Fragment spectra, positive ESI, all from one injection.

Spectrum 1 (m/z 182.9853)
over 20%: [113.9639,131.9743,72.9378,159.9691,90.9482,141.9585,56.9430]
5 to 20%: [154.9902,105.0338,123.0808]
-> Likely inorganic or metal-containing ion. This scan alone may not settle the call. Confidence 0.78. RT = 5.8 min

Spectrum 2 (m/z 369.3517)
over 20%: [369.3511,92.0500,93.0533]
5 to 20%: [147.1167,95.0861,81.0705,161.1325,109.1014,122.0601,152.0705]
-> The ion is C27H45+. Likely class: Steroids and steroid derivatives. This scan alone may not settle the call. Confidence 0.98. RT = 5.8 min.
Candidates, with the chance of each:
- Cholestan-3-One, CC(C)CCCC(C)C1CCC2C3CCC4CC(=O)CCC4(C)C3CCC12C as [M+H-H2O]+: 0.16
- 5-beta-cholestan-3-beta,6-beta-diol, CC(C)CCCC(C)C1CCC2C3CC(O)C4CC(O)CCC4(C)C3CCC12C as [M+H-2H2O]+: 0.06
- 5beta-cholestane-3alpha,7alpha-diol, CC(C)CCCC(C)C1CCC2C3C(O)CC4CC(O)CCC4(C)C3CCC12C as [M+H-2H2O]+: 0.06
- 5alpha-Hydroxycholesterol, CC(C)CCCC(C)C1CCC2C3CCC4(O)CC(O)CCC4(C)C3CCC12C as [M+H-2H2O]+: 0.05
- CC(C)CCCC(C)C1CCC2C3CCC4CC(O)CC(O)C4(C)C3CCC12C as [M+H-2H2O]+: 0.05
- something else: 0.62
Annotated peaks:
- 81.0705: C6H9+
- 95.0861: C7H11+
- 109.1014: C8H13+
- 147.1167: C11H15+
- 161.1325: C12H17+
- 369.3511: C27H45+ (precursor)

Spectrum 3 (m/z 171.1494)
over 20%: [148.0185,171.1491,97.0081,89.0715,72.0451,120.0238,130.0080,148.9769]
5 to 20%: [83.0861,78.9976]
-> Likely formula C9H18N2O ([M+H]+, ion C9H19N2O+). Much of the strong signal is not assigned to this ion. RT = 5.8 min

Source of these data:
Organism or sample type: Homo sapiens
Study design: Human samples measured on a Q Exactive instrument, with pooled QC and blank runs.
Sample metadata: method: Q Exactive
Title: data grenoble-08-06-2020-blabla
